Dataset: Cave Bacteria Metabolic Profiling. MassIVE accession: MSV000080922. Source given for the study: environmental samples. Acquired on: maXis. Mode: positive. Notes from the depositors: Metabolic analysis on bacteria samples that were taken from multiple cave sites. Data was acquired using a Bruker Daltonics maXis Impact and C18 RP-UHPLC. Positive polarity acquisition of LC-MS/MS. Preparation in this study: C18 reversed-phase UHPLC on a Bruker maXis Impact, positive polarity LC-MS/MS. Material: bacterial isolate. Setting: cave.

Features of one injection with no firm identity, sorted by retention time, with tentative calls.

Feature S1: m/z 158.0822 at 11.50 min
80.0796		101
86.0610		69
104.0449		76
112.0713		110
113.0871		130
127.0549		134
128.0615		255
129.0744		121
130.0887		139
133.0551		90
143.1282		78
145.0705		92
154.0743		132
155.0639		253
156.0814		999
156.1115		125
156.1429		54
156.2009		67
Ion formula probably C7H12NO3+. This scan alone may not settle the call. Much of the strong signal is not assigned to this ion.

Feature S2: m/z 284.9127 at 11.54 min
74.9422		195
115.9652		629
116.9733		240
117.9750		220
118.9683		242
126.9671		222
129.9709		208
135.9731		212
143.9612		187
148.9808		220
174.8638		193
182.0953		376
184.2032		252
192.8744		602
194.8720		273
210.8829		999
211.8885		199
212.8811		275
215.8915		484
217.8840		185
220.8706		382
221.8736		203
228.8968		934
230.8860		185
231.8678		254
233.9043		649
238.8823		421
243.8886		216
Reads as inorganic or metal-containing ion. This scan alone may not settle the call. Estimated probability 0.65.

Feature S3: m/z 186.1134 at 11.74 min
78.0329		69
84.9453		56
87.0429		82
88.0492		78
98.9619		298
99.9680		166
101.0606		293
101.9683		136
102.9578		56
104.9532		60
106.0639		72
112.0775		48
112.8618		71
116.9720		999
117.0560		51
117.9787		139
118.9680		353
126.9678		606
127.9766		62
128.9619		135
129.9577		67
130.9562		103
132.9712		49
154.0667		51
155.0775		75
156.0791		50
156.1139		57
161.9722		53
Ion formula probably C9H16NO3+. The call may need more than this one scan. Much of the strong signal is not assigned to this ion.

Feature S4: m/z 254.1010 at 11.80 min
86.0592		135 C4H8NO+
87.0446		999 C4H7O2+
88.0466		119
88.0772		83 C4H10NO+
99.9702		113
101.0606		289 C5H9O2+
112.0743		125
115.9662		99
116.0688		88 C5H10NO2+
116.9728		268
117.9611		97
117.9782		108
126.9653		94 C2NaO5+
130.9449		88
135.9269		111
142.9832		82
143.0687		82
152.1385		82
158.0848		108
167.0072		83
168.0802		86
172.0967		405 C8H14NO3+ loss of C2H3NaO2
173.0984		146
185.0106		94
186.0133		105
187.9858		111
194.1043		96 C7H16NO5+ loss of C3HNa
196.1118		185
Tentatively 2-[acetyl(2-acetyloxyethyl)amino]ethyl acetate, CC(=O)OCCN(CCOC(C)=O)C(C)=O (C10H17NO5, [M+Na]+). This scan alone may not settle the call. Estimated probability 0.58.
Structure candidates for C10H17NO5 [M+Na]+, most likely first: 2-[acetyl(2-acetyloxyethyl)amino]ethyl acetate, CC(=O)OCCN(CCOC(C)=O)C(C)=O: 58%; something else: 42%

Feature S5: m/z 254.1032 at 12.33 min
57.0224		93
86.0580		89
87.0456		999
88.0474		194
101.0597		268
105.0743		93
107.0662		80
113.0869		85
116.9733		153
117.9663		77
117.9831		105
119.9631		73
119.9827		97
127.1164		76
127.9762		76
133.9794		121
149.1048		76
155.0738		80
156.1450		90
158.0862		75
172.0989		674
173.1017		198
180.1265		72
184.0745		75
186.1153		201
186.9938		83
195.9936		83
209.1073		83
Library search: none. Candidate ion formulas, none certain: C12H16NO5+ 0.43. Low-mass fragments fit 87.0456 C4H7O2+.

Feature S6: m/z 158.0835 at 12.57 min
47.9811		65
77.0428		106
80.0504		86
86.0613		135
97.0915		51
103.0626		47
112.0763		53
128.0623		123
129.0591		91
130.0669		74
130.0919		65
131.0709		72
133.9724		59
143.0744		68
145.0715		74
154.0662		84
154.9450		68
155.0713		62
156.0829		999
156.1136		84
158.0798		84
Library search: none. Formula: undetermined. Low-mass fragments fit 86.0613 C4H8NO+, 80.0504 C5H6N+.

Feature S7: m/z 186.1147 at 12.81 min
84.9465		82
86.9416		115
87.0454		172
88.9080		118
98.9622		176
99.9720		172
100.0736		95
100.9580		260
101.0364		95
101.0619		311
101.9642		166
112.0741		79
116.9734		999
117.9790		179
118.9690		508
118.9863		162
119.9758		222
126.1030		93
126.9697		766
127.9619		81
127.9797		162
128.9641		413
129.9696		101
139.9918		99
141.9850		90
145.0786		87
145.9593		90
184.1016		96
Ion formula probably C9H16NO3+. The call may need more than this one scan. Much of the strong signal is not assigned to this ion.

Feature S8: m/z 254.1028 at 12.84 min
54.9844		113
61.0866		88
87.0456		999 C4H7O2+
89.0523		102
100.0756		135 C5H10NO+
100.9784		112
101.0618		200
112.0776		356 C6H10NO+
112.9913		105
115.9656		88
123.9537		86
130.0849		107 C6H12NO2+
131.0025		88
134.9843		124
144.9804		97
167.0082		86
172.0979		798 C8H14NO3+ loss of C2H3NaO2
172.1260		113
173.1037		86
184.9816		144
185.9836		88
186.1127		232 C9H16NO3+ loss of CHNaO2
194.0999		91
195.0787		91
195.1509		91
198.1419		103
210.0916		93
226.1320		115
Ion formula probably C10H17NNaO5+. This scan alone may not settle the call. Estimated probability 0.54.
Structure candidates for C10H17NO5 [M+Na]+, most likely first: 2-[acetyl(2-acetyloxyethyl)amino]ethyl acetate, CC(=O)OCCN(CCOC(C)=O)C(C)=O: 28%; something else: 72%

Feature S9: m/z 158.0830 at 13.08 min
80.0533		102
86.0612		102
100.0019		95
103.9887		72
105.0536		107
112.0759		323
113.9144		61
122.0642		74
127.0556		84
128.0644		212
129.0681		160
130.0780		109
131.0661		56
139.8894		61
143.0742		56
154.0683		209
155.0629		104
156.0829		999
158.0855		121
Ion formula probably C7H12NO3+. This scan alone may not settle the call. Much of the strong signal is not assigned to this ion.

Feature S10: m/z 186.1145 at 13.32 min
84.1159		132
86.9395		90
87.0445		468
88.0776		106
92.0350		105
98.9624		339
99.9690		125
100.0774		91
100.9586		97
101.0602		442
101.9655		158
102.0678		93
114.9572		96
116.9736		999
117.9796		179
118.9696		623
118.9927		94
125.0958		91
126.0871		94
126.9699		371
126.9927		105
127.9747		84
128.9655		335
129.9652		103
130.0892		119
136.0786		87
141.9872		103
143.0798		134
Ion formula probably C9H16NO3+. The call may need more than this one scan. Much of the strong signal is not assigned to this ion.

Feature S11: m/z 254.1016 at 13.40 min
48.9191		52
85.9305		69
86.0634		83
87.0454		649 C4H7O2+
88.0498		82
98.9748		52
100.0813		56
101.0624		115
112.0764		154 C6H10NO+
113.0799		50
115.9643		51
127.9735		54
128.9761		54
131.0500		48 C9H7O+
144.0696		46
144.9562		74
158.0829		44 C7H12NO3+ loss of C3H5NaO2
172.0983		999 C8H14NO3+ loss of C2H3NaO2
173.1017		83
179.1241		43
184.9843		68
185.0843		43
186.1151		92
187.9892		54
198.0827		43
212.2456		41
227.1191		42
239.1062		52
Ion formula probably C10H17NNaO5+. This scan alone may not settle the call. Estimated probability 0.70.
Structure candidates for C10H17NO5 [M+Na]+, most likely first: 2-[acetyl(2-acetyloxyethyl)amino]ethyl acetate, CC(=O)OCCN(CCOC(C)=O)C(C)=O: 32%; something else: 68%

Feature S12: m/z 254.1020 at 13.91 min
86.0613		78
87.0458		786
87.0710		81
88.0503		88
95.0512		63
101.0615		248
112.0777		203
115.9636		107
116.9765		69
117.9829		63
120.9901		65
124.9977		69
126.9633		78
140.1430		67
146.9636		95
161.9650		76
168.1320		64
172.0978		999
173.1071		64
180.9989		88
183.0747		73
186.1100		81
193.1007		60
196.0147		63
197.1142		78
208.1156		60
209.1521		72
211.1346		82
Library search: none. Candidate ion formulas, none certain: C12H16NO5+ 0.55. Assuming C12H16NO5+: main product ions: 172.0978 C8H14NO3+, 101.0615 C5H9O2+, 87.0458 C4H7O2+, 86.0613 C4H8NO+.

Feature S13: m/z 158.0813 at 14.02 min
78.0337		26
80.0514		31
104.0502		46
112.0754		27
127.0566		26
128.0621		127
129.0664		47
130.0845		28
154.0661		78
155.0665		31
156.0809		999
Ion formula probably C7H12NO3+. This scan alone may not settle the call. Much of the strong signal is not assigned to this ion.
